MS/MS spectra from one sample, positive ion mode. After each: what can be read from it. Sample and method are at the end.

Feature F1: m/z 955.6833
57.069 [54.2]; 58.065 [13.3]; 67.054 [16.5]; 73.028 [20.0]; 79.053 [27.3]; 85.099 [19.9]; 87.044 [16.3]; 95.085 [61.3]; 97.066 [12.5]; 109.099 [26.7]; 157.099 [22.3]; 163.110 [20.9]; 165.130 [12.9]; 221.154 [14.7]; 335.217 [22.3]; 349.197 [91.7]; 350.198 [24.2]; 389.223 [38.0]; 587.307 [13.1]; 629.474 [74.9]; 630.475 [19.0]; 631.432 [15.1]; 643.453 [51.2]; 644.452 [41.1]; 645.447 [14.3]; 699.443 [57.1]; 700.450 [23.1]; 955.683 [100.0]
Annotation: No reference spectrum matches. Formula: undetermined. Small ions: 95.085 C7H11+, 87.044 C4H7O2+, 73.028 C3H5O2+, 67.054 C5H7+, 58.065 C3H8N+, 57.069 C4H9+. Observed at 695 s.

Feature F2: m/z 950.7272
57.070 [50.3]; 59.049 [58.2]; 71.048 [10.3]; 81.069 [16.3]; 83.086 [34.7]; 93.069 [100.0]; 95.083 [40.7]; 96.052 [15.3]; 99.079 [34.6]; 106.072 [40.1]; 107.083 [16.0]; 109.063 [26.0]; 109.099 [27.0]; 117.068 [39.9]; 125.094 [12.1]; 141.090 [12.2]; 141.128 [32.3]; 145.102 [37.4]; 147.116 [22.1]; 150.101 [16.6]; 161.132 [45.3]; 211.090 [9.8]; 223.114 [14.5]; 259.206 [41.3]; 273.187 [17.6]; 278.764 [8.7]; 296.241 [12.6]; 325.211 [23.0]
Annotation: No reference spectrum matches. Formula: undetermined. Small ions: 161.132 C12H17+, 145.102 C11H13+, 141.128 C9H17O+, 83.086 C6H11+, 81.069 C6H9+, 59.049 C3H7O+, 57.070 C4H9+. Observed at 696 s.

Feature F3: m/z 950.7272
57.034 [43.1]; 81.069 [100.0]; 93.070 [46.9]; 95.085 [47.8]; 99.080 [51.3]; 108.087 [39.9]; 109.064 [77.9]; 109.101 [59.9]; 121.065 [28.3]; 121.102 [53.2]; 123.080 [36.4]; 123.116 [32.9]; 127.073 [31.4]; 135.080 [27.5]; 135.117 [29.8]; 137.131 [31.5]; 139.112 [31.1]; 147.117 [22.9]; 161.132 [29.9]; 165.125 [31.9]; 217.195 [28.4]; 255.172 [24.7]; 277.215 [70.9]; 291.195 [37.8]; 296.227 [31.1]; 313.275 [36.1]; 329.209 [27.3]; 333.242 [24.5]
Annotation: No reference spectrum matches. Formula: undetermined. Small ions: 161.132 C12H17+, 147.117 C11H15+, 139.112 C9H15O+, 135.117 C10H15+, 123.116 C9H15+, 109.101 C8H13+, 95.085 C7H11+, 93.070 C7H9+, 81.069 C6H9+, 57.034 C3H5O+. Observed at 691 s.

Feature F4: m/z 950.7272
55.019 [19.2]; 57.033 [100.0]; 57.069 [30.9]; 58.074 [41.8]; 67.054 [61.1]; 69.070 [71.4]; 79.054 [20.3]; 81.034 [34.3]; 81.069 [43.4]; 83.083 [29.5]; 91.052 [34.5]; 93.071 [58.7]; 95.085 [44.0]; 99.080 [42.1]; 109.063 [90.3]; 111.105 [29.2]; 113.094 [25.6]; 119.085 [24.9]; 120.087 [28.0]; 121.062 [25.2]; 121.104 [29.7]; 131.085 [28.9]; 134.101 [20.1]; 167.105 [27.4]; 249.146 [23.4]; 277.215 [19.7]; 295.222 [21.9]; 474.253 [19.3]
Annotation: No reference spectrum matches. Formula: undetermined. Small ions: 131.085 C10H11+, 119.085 C9H11+, 95.085 C7H11+, 81.069 C6H9+, 81.034 C5H5O+, 79.054 C6H7+, 69.070 C5H9+, 67.054 C5H7+, 57.069 C4H9+, 57.033 C3H5O+, 55.019 C3H3O+. Observed at 693 s.

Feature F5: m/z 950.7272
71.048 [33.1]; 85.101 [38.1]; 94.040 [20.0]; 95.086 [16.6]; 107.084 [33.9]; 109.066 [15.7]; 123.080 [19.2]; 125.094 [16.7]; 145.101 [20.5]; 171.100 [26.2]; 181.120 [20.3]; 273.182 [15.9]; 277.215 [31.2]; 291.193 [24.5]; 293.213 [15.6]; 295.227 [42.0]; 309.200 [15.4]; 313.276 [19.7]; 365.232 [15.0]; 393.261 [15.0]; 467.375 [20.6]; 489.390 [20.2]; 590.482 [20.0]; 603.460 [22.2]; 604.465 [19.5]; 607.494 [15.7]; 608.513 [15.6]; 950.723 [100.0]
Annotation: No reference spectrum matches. Formula: undetermined. Small ions: 145.101 C11H13+, 123.080 C8H11O+, 95.086 C7H11+, 94.040 C4H4N3+, 85.101 C6H13+. Observed at 691 s.

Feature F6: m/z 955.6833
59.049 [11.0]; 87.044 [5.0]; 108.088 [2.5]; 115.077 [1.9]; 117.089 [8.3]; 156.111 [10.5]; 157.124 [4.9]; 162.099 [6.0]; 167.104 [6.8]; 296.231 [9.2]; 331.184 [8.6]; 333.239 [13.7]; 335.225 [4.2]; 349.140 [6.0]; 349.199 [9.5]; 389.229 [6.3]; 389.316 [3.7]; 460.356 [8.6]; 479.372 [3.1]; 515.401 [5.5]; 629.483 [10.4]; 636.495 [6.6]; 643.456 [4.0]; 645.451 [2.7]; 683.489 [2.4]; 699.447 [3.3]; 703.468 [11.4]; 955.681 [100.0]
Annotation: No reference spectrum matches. Formula: undetermined. Small ions: 87.044 C4H7O2+, 59.049 C3H7O+. Observed at 696 s.

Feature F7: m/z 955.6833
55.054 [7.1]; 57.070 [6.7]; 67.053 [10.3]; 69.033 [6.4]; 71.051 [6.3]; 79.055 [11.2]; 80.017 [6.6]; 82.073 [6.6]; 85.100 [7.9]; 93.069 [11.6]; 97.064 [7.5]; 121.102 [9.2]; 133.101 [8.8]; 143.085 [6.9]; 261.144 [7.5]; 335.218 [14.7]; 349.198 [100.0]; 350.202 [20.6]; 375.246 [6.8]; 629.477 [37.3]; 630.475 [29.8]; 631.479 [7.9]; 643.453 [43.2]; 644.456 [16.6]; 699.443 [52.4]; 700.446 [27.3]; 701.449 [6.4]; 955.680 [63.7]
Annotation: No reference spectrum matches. Formula: undetermined. Small ions: 143.085 C11H11+, 133.101 C10H13+, 85.100 C6H13+, 79.055 C6H7+, 57.070 C4H9+, 55.054 C4H7+. Observed at 691 s.

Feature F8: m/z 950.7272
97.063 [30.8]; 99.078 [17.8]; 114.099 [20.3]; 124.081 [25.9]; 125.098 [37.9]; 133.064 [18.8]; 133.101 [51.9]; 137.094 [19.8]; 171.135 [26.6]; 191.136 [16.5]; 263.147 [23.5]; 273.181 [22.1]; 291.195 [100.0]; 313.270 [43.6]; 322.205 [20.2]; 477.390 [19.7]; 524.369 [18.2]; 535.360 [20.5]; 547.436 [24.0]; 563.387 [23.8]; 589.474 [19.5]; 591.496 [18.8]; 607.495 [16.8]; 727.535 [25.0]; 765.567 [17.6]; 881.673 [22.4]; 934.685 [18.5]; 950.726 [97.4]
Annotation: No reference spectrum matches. Formula: undetermined. Small ions: 133.101 C10H13+. Observed at 694 s.

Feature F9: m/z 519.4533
57.071 [74.5] [C4H9+]; 58.073 [23.6]; 71.085 [60.1] [C5H11+]; 80.972 [24.0]; 86.104 [31.0]; 98.984 [100.0] [H4O4P+]; 192.894 [10.6]; 350.274 [28.0]; 419.344 [31.3]
Annotation: Likely formula C30H63O4P ([M+H]+, ion C30H64O4P+). Class: Organic phosphoric acids and derivatives. A better scan would help confirm this. Observed at 698 s.

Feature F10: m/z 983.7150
95.084 [6.8]; 349.199 [5.8]; 351.248 [3.1]; 375.252 [2.0]; 475.007 [6.6]; 505.099 [2.9]; 667.498 [8.0] [C35H71O11+]; 685.462 [7.3] [C39H66NaO8+]; 769.491 [3.4]; 800.502 [5.9] [C44H73NaO11+•]; 925.734 [3.1]; 944.960 [1.3]; 948.776 [3.3]; 951.638 [0.9]; 953.653 [3.2]; 966.755 [2.0]; 969.767 [5.0]; 983.715 [100.0] [C57H100NaO11+ precursor]
Annotation: Likely formula C57H100O11 ([M+Na]+, ion C57H100NaO11+). A better scan would help confirm this. Observed at 697 s.

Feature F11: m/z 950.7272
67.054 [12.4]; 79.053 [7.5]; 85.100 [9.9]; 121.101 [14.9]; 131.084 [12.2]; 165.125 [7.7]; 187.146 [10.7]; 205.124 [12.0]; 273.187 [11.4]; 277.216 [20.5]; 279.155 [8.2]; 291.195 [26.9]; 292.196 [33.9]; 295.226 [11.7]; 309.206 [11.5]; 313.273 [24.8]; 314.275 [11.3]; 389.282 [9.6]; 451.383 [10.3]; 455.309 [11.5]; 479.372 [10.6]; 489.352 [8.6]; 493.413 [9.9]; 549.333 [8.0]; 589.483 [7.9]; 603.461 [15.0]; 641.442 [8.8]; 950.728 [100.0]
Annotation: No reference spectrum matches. Formula: undetermined. Small ions: 121.101 C9H13+, 79.053 C6H7+, 67.054 C5H7+. Observed at 690 s.

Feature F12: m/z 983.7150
67.053 [8.9]; 71.085 [4.8] [C5H11+]; 95.085 [23.4] [C7H11+]; 97.101 [16.6] [C7H13+]; 109.100 [17.2]; 119.082 [15.6]; 121.099 [4.7]; 125.131 [9.9]; 135.076 [4.6]; 169.156 [5.5]; 185.132 [4.4] [C14H17+]; 219.138 [7.5] [C14H19O2+]; 266.109 [10.0]; 266.996 [12.5] [C5H8NaO11+]; 285.264 [8.1]; 321.237 [8.6]; 335.218 [100.0] [C18H32NaO4+]; 336.219 [15.2]; 337.224 [6.3]; 350.199 [4.8]; 671.482 [94.4] [C39H68NaO7+]; 673.492 [20.9]; 685.462 [51.8] [C39H66NaO8+]; 686.468 [28.8]; 687.467 [22.9]; 796.592 [9.9]; 948.767 [4.5]; 983.713 [59.6] [C57H100NaO11+ precursor]
Annotation: Likely formula C57H100O11 ([M+Na]+, ion C57H100NaO11+). A better scan would help confirm this. Observed at 690 s.

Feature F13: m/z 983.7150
55.054 [17.9] [C4H7+]; 57.069 [13.9] [C4H9+]; 67.053 [6.2]; 69.071 [5.9] [C5H9+]; 70.074 [12.2]; 79.056 [12.4]; 97.100 [6.2] [C7H13+]; 109.099 [13.2]; 121.063 [7.5] [C6H10NaO+]; 131.084 [6.4]; 173.131 [17.0]; 181.119 [7.7] [C9H18NaO2+]; 195.173 [7.1] [C11H24NaO+]; 241.159 [7.8] [C17H21O+]; 349.199 [100.0]; 350.200 [14.5]; 389.233 [5.2] [C23H33O5+]; 521.292 [6.2]; 657.495 [16.9] [C37H69O9+]; 658.518 [8.2]; 671.490 [9.0] [C41H67O7+]; 685.464 [58.1]; 686.472 [13.5]; 687.465 [24.0]; 689.495 [14.6]; 891.649 [8.3] [C50H92NaO11+ (loss of C7H8)]; 941.725 [5.6]; 983.714 [42.0] [C57H100NaO11+ precursor]
Annotation: Likely formula C57H100O11 ([M+Na]+, ion C57H100NaO11+). A better scan would help confirm this. Observed at 698 s.

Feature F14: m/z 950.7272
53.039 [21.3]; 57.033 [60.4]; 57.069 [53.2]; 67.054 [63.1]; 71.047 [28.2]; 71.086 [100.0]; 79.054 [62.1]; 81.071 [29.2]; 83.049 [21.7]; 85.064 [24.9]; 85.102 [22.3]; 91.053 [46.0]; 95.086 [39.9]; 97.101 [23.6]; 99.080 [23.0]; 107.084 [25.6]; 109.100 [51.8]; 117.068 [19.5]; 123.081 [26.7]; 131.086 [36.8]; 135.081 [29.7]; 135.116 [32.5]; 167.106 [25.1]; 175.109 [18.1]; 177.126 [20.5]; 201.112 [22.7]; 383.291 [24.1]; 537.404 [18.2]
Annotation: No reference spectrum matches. Formula: undetermined. Small ions: 135.116 C10H15+, 135.081 C9H11O+, 131.086 C10H11+, 123.081 C8H11O+, 97.101 C7H13+, 95.086 C7H11+, 83.049 C5H7O+, 79.054 C6H7+, 71.086 C5H11+, 67.054 C5H7+, 57.069 C4H9+, 57.033 C3H5O+, 53.039 C4H5+. Observed at 692 s.

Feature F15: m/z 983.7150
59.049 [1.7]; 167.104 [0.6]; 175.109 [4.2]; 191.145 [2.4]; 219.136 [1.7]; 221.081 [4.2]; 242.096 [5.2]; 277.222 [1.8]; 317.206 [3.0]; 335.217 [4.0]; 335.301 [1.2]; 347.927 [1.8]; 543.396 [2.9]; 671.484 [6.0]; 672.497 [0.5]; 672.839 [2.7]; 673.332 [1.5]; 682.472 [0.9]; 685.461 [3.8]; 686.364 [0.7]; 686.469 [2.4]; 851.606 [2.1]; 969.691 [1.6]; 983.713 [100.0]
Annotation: The ion is C57H100NaO11+. A better scan would help confirm this. Observed at 690 s.

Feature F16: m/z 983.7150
79.054 [28.0] [C6H7+]; 97.101 [6.3] [C7H13+]; 117.069 [10.3]; 201.125 [4.7] [C12H18NaO+]; 325.980 [12.7]; 337.787 [3.3]; 349.198 [12.5] [C18H30NaO5+]; 445.117 [2.1]; 643.433 [3.6]; 671.484 [15.0]; 685.463 [8.9] [C39H66NaO8+]; 686.473 [11.4]; 700.447 [3.5]; 701.449 [10.2]; 769.542 [4.3]; 810.673 [6.2]; 937.532 [5.2]; 968.791 [3.8]; 982.128 [1.7]; 983.715 [100.0] [C57H100NaO11+ precursor]
Annotation: Likely formula C57H100O11 ([M+Na]+, ion C57H100NaO11+). A better scan would help confirm this. Observed at 697 s.

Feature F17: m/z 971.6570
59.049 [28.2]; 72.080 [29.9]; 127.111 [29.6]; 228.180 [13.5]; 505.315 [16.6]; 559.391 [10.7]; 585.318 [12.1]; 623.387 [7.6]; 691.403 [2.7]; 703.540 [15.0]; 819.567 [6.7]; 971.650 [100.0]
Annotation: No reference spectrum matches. Formula: undetermined. Small ions: 72.080 C4H10N+, 59.049 C3H7O+. Observed at 694 s.

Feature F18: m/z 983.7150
95.084 [5.2] [C7H11+]; 129.058 [11.4]; 255.172 [2.1] [C16H24NaO+]; 277.212 [9.2] [C16H30NaO2+]; 279.222 [5.7]; 295.228 [9.9] [C18H31O3+]; 349.198 [25.0] [C18H30NaO5+]; 355.280 [7.7] [C19H40NaO4+]; 356.076 [3.4]; 357.063 [6.1]; 389.226 [5.3] [C30H29+]; 468.473 [4.5]; 587.158 [7.2]; 643.476 [2.6]; 645.373 [5.9]; 671.480 [10.3]; 675.512 [3.2]; 685.465 [7.7]; 687.458 [2.4]; 689.489 [9.2]; 786.365 [2.4]; 801.620 [3.0]; 895.625 [1.9] [C52H88NaO10+ (loss of C5H12O)]; 899.678 [2.4]; 927.461 [3.5]; 949.740 [1.3]; 968.693 [1.5]; 983.715 [100.0] [C57H100NaO11+ precursor]
Annotation: Likely formula C57H100O11 ([M+Na]+, ion C57H100NaO11+). A better scan would help confirm this. Observed at 697 s.

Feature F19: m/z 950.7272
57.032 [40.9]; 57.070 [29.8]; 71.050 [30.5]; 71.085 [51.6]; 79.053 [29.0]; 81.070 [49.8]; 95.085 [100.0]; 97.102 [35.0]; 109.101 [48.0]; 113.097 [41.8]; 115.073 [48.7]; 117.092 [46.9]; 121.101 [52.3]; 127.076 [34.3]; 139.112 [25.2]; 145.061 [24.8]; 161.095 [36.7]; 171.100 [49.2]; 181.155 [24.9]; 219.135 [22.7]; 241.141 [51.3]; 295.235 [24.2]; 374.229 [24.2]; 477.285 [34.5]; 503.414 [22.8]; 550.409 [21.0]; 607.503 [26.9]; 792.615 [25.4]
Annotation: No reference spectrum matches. Formula: undetermined. Small ions: 145.061 C5H9N2O3+, 127.076 C7H11O2+, 121.101 C9H13+, 117.092 C6H13O2+, 109.101 C8H13+, 95.085 C7H11+, 81.070 C6H9+, 71.050 C4H7O+, 57.070 C4H9+. Observed at 695 s.

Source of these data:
Species: Tunicata
Instrument: 6545 Q-TOF LC/MS
Preparation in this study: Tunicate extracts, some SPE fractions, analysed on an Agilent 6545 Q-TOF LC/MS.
Material: tunicate
Method: Agilent 6545 Q-TOF LC/MS
Data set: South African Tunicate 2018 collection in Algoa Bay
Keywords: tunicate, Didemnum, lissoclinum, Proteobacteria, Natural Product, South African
